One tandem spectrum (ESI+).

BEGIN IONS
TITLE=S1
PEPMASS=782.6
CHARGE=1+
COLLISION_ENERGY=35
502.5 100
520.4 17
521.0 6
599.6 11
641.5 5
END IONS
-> Probably PC 36:4, C44H80NO8P, as [M+H]+. A better scan would help confirm this. Confidence 0.78. Observed at 46.7 min.

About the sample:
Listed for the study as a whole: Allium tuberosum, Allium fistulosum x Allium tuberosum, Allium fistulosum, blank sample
Acquired on: LTQ-FT (Thermo Fisher Scientific)
Run details: organism: Allium tuberosum; cultivar: Kinumidori; tissue: leaf
Data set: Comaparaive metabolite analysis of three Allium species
